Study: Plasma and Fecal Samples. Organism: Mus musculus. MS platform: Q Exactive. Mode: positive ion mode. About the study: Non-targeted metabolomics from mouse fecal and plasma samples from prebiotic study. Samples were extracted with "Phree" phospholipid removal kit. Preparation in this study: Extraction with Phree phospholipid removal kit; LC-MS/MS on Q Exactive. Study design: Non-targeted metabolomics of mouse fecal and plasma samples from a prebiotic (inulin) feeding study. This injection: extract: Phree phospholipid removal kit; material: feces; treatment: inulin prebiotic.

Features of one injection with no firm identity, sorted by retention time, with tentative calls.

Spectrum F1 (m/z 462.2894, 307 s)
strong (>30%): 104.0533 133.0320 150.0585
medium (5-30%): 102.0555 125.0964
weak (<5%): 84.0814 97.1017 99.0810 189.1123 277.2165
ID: Ion formula probably C23H44NO6S+.
Annotated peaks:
- 97.1017 C7H13+
- 102.0555 C4H8NO2+
- 104.0533 C4H10NS+
- 125.0964 C8H13O+
- 133.0320 C5H9O2S+
- 150.0585 C5H12NO2S+
- 189.1123 C9H17O4+

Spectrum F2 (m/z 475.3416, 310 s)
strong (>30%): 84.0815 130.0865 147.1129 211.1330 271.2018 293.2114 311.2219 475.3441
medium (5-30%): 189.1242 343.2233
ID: Fragments with one fitting formula: 147.1129 C6H15N2O2+, 130.0865 C6H12NO2+, 84.0815 C5H10N+. Often a marker: 84.0815 (lysine or pipecolate immonium); isomers are possible. No formula scored well. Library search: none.

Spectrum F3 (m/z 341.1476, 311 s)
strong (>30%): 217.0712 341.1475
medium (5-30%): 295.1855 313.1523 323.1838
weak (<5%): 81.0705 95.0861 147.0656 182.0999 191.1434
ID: Ion formula probably C17H22N2NaO4+.
Annotated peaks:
- 81.0705 C6H9+
- 95.0861 C7H11+
- 147.0656 C6H11O4+
- 191.1434 C13H19O+
- 217.0712 C10H12NNaO3+•
- 313.1523 C16H22N2NaO3+ loss of CO
- 341.1475 C17H22N2NaO4+ (precursor)

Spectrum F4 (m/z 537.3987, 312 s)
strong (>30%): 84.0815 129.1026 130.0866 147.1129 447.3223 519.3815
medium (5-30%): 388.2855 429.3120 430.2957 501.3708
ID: Fragments with one fitting formula: 147.1129 C6H15N2O2+, 130.0866 C6H12NO2+, 129.1026 C6H13N2O+, 84.0815 C5H10N+. Often a marker: 84.0815 (lysine or pipecolate immonium); isomers are possible. No formula scored well. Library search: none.

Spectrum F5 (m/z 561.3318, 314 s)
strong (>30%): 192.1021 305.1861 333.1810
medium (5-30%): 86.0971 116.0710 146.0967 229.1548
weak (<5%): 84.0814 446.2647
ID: Ion formula probably C29H45N4O7+.
Annotated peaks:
- 86.0971 C5H12N+
- 116.0710 C5H10NO2+
- 146.0967 C10H12N+
- 192.1021 C11H14NO2+
- 229.1548 C11H21N2O3+
- 305.1861 C17H25N2O3+
- 333.1810 C18H25N2O4+
- 446.2647 C24H36N3O5+

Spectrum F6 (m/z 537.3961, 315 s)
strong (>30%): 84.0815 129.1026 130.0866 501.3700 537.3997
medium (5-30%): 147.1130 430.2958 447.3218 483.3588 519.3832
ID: Fragments with one fitting formula: 147.1130 C6H15N2O2+, 130.0866 C6H12NO2+, 129.1026 C6H13N2O+, 84.0815 C5H10N+. Often a marker: 84.0815 (lysine or pipecolate immonium); isomers are possible. No formula scored well. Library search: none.

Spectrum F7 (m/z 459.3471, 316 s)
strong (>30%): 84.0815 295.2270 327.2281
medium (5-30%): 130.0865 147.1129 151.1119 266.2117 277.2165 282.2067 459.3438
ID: Fragments with one fitting formula: 147.1129 C6H15N2O2+, 84.0815 C5H10N+. Often a marker: 84.0815 (lysine or pipecolate immonium); isomers are possible. No formula scored well. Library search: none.

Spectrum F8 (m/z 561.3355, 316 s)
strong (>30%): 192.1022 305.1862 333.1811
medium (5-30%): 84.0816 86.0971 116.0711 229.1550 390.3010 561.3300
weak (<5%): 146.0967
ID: Fragments with one fitting formula: 116.0711 C5H10NO2+, 86.0971 C5H12N+, 84.0816 C5H10N+. Candidate ion formulas, none certain: C31H49N2O5S+, score 0.23. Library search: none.

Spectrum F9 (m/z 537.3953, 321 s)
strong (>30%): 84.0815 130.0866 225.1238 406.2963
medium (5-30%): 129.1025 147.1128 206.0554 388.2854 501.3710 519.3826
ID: Fragments with one fitting formula: 147.1128 C6H15N2O2+, 130.0866 C6H12NO2+, 129.1025 C6H13N2O+, 84.0815 C5H10N+. Often a marker: 84.0815 (lysine or pipecolate immonium); isomers are possible. No formula scored well. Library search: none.

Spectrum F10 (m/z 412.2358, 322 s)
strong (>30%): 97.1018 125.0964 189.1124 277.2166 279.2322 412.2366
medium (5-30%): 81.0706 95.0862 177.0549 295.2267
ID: Ion formula probably C18H38NO7S+.
Annotated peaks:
- 81.0706 C6H9+
- 95.0862 C7H11+
- 97.1018 C7H13+
- 125.0964 C8H13O+
- 177.0549 C10H9O3+
- 189.1124 C9H17O4+
- 412.2366 C18H38NO7S+ (precursor)

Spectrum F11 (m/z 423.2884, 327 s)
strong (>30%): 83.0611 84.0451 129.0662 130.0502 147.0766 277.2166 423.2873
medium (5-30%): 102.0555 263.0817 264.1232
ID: Ion formula probably C23H39N2O5+. This scan alone may not settle the call.
Annotated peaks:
- 83.0611 C4H7N2+
- 84.0451 C4H6NO+
- 102.0555 C4H8NO2+
- 129.0662 C5H9N2O2+
- 130.0502 C5H8NO3+
- 147.0766 C5H11N2O3+
- 264.1232 C14H18NO4+
- 277.2166 C18H29O2+
- 423.2873 C23H39N2O5+ (precursor)

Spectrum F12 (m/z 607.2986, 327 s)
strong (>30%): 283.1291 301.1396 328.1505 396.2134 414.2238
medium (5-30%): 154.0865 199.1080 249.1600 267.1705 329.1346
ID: Candidate ion formulas, none certain: C29H43N4O10+, score 0.18. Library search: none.

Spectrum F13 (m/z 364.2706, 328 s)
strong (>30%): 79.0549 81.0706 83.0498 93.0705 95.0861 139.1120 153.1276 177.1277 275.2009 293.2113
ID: A weak lead: FA 18:1;O4, C18H34O6, [M+NH4]+.
Annotated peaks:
- 79.0549 C6H7+
- 81.0706 C6H9+
- 83.0498 C5H7O+
- 93.0705 C7H9+
- 95.0861 C7H11+
- 139.1120 C9H15O+
- 153.1276 C10H17O+
- 177.1277 C12H17O+
- 275.2009 C18H27O2+ loss of H11NO4
- 293.2113 C18H29O3+ loss of H9NO3

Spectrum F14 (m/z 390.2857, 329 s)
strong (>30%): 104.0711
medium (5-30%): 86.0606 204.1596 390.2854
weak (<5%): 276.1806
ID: Ion formula probably C20H40NO6+. This scan alone may not settle the call.
Annotated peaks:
- 86.0606 C4H8NO+
- 104.0711 C4H10NO2+
- 204.1596 C10H22NO3+
- 390.2854 C20H40NO6+ (precursor)

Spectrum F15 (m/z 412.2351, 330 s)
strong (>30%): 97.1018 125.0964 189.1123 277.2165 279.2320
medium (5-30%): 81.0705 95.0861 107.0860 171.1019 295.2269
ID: Ion formula probably C18H38NO7S+.
Annotated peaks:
- 81.0705 C6H9+
- 95.0861 C7H11+
- 97.1018 C7H13+
- 107.0860 C8H11+
- 125.0964 C8H13O+
- 171.1019 C9H15O3+
- 189.1123 C9H17O4+

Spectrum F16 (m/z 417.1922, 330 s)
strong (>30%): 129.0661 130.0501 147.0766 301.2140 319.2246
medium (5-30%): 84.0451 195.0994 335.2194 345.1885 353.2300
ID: Ion formula probably C18H34NaO7S+. This scan alone may not settle the call.

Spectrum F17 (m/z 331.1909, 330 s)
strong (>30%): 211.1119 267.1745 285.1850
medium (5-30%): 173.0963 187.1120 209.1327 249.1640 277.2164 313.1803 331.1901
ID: [M+H]+ of C20H26O4; a weak lead is 15-Hydroxy-7-oxodehydroabietic acid, CC(C)(O)c1ccc2c(c1)C(=O)CC1C(C)(C(=O)O)CCCC21C or something close to it. Class: Prenol lipids.
Annotated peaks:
- 173.0963 C12H13O+
- 187.1120 C13H15O+
- 209.1327 C16H17+
- 211.1119 C15H15O+
- 249.1640 C19H21+ loss of CH6O4
- 267.1745 C19H23O+ loss of CH2O2 + H2O
- 285.1850 C19H25O2+ loss of CH2O2
- 313.1803 C20H25O3+ loss of H2O
- 331.1901 C20H27O4+ (precursor)
Ranked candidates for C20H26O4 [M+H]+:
- 15-Hydroxy-7-oxodehydroabietic acid, CC(C)(O)c1ccc2c(c1)C(=O)CC1C(C)(C(=O)O)CCCC21C: 24%
- C=C(CO)c1ccc2c(c1)C(O)CC1C(C)(C(=O)O)CCCC21C: 12%
- none of these: 64%

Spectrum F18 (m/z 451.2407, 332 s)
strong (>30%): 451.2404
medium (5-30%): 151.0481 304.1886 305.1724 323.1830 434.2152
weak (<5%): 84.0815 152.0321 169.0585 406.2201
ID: Ion formula probably C21H36N2NaO7+. This ion alone may not settle the call.
Annotated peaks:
- 84.0815 C5H10N+
- 151.0481 C5H8N2NaO2+
- 152.0321 C5H7NNaO3+
- 169.0585 C5H10N2NaO3+
- 304.1886 C16H27NNaO3+
- 406.2201 C20H33NNaO6+ loss of CH3NO
- 434.2152 C21H33NNaO7+ loss of NH3
- 451.2404 C21H36N2NaO7+ (precursor)

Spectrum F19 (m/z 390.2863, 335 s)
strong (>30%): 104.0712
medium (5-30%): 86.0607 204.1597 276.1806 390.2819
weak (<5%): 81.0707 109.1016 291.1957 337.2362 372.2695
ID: Ion C20H40NO6+, likely [M+H]+ of C20H39NO6; structure open. This scan alone may not settle the call.
Annotated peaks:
- 86.0607 C4H8NO+
- 104.0712 C4H10NO2+
- 109.1016 C8H13+
- 204.1597 C10H22NO3+
- 276.1806 C13H26NO5+
- 291.1957 C18H27O3+ loss of C2H13NO3
- 390.2819 C20H40NO6+ (precursor)
Ranked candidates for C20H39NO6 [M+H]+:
- O=C(O)CNC(=O)CCCCCCCC(O)C(O)CCCCCCCCO (in silico): 10%
- none of these: 90%

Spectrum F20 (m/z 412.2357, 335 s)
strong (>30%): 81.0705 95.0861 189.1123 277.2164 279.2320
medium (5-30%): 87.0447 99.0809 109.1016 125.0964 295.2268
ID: Ion formula probably C18H38NO7S+.
Annotated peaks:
- 81.0705 C6H9+
- 87.0447 C4H7O2+
- 95.0861 C7H11+
- 99.0809 C6H11O+
- 109.1016 C8H13+
- 125.0964 C8H13O+
- 189.1123 C9H17O4+

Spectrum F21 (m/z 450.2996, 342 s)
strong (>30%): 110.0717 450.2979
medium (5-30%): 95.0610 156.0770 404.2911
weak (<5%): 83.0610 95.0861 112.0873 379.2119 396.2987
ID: Ion C24H40N3O5+, likely [M+H]+ of C24H39N3O5; structure open. Class: Carboxylic acids and derivatives.
Annotated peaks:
- 83.0610 C4H7N2+
- 95.0610 C5H7N2+
- 95.0861 C7H11+
- 110.0717 C5H8N3+
- 112.0873 C5H10N3+
- 156.0770 C6H10N3O2+
- 404.2911 C23H38N3O3+ loss of CH2O2
- 450.2979 C24H40N3O5+ (precursor)

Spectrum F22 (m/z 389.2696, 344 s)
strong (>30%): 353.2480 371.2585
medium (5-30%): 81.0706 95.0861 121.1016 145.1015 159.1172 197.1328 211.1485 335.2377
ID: Ion formula C24H37O4+; adduct and structure open. Class: Steroids and steroid derivatives. This scan alone may not settle the call.
Annotated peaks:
- 81.0706 C6H9+
- 95.0861 C7H11+
- 121.1016 C9H13+
- 145.1015 C11H13+
- 159.1172 C12H15+
- 197.1328 C15H17+
- 211.1485 C16H19+
- 335.2377 C24H31O+ loss of 3 H2O
- 353.2480 C24H33O2+ loss of 2 H2O
- 371.2585 C24H35O3+ loss of H2O

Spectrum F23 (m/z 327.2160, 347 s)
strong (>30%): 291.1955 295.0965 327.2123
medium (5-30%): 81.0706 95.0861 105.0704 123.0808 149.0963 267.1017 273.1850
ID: Losses from the precursor: 2 H2O to 291.1955, 3 H2O to 273.1850. Fragments with one fitting formula: 123.0808 C8H11O+, 105.0704 C8H9+, 95.0861 C7H11+, 81.0706 C6H9+. No formula scored well. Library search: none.

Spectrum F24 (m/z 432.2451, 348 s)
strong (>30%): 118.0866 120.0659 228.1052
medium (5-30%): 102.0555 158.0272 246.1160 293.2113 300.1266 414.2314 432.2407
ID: Fragments with one fitting formula: 120.0659 C4H10NO3+, 118.0866 C5H12NO2+, 102.0555 C4H8NO2+. No formula scored well. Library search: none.

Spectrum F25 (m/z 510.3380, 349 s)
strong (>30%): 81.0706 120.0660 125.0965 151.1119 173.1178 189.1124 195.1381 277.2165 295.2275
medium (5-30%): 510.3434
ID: Fragments with one fitting formula: 173.1178 C9H17O3+, 125.0965 C8H13O+, 120.0660 C4H10NO3+, 81.0706 C6H9+. No formula scored well. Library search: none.

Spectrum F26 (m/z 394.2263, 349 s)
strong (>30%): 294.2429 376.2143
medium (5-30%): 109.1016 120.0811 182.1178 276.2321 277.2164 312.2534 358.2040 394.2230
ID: Fragments with one fitting formula: 120.0811 C8H10N+, 109.1016 C8H13+. Often a marker: 120.0811 (phenylalanine immonium); isomers are possible. Candidate ion formulas, none certain: C18H36NO6S+, score 0.49; C21H33ClN3O2+, score 0.44. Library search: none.

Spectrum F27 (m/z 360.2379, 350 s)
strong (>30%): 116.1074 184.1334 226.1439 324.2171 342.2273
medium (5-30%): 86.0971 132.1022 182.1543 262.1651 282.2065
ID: Ion formula probably C18H34NO6+. This scan alone may not settle the call.
Annotated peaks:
- 86.0971 C5H12N+
- 116.1074 C6H14NO+
- 132.1022 C6H14NO2+
- 182.1543 C11H20NO+
- 184.1334 C10H18NO2+
- 226.1439 C12H20NO3+
- 262.1651 C12H24NO5+ loss of C6H10O
- 282.2065 C16H28NO3+ loss of C2H6O3
- 324.2171 C18H30NO4+ loss of 2 H2O
- 342.2273 C18H32NO5+ loss of H2O

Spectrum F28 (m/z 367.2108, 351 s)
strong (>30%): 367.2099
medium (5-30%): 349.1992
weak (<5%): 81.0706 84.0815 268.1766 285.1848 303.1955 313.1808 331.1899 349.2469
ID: Losses from the precursor: 2 H2O to 331.1899, CH2O2 + H2O to 303.1955. Fragments with one fitting formula: 84.0815 C5H10N+, 81.0706 C6H9+. Candidate ion formulas, none certain: C19H28N4NaO2+, score 0.13. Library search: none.

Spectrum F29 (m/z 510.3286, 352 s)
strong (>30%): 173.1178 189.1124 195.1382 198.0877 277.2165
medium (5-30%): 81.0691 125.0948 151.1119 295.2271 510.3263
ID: Ion C24H48NO10+, likely [M+NH4]+ of C24H44O10; structure open. This scan alone may not settle the call.
Annotated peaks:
- 81.0691 C6H9+
- 151.1119 C10H15O+
- 173.1178 C9H17O3+
- 189.1124 C9H17O4+
- 195.1382 C12H19O2+
- 277.2165 C18H29O2+
- 510.3263 C24H48NO10+ (precursor)

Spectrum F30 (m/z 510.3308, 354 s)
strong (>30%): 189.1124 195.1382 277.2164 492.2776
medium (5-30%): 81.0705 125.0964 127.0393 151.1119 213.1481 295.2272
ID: Ion C24H48NO10+, likely [M+NH4]+ of C24H44O10; structure open.
Annotated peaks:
- 81.0705 C6H9+
- 125.0964 C8H13O+
- 127.0393 C6H7O3+
- 151.1119 C10H15O+
- 189.1124 C9H17O4+
- 195.1382 C12H19O2+
- 213.1481 C12H21O3+
- 277.2164 C18H29O2+

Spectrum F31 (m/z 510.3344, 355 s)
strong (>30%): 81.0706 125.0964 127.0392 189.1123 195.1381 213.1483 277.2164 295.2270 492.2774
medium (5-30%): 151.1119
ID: Fragments with one fitting formula: 125.0964 C8H13O+, 81.0706 C6H9+. No formula scored well. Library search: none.

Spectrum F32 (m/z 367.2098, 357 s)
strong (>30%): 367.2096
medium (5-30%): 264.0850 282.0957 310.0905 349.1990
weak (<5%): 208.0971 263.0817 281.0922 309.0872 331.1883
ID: Ion formula probably C18H32NaO6+.

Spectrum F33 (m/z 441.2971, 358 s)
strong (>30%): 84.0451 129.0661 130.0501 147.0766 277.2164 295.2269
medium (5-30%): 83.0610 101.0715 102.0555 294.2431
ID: Fragments with one fitting formula: 147.0766 C5H11N2O3+, 130.0501 C5H8NO3+, 129.0661 C5H9N2O2+, 102.0555 C4H8NO2+, 101.0715 C4H9N2O+, 84.0451 C4H6NO+, 83.0610 C4H7N2+. Often a marker: 84.0451 (glutamate or glutamine fragment); isomers are possible. No formula scored well. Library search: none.

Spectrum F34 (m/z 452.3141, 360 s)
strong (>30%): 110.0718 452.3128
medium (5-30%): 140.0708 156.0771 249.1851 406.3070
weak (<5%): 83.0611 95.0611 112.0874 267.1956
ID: Ion C24H42N3O5+, likely [M+H]+ of C24H41N3O5; structure open.
Annotated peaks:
- 83.0611 C4H7N2+
- 95.0611 C5H7N2+
- 110.0718 C5H8N3+
- 112.0874 C5H10N3+
- 140.0708 C7H10NO2+
- 156.0771 C6H10N3O2+
- 249.1851 C16H25O2+
- 267.1956 C16H27O3+
- 406.3070 C23H40N3O3+ loss of CH2O2
- 452.3128 C24H42N3O5+ (precursor)
Ranked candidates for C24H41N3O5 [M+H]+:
- O=C(O)CCCCCCCCCCCCCCCCC(=O)NC(Cc1cnc[nH]1)C(=O)O (in silico): 22%
- none of these: 78%
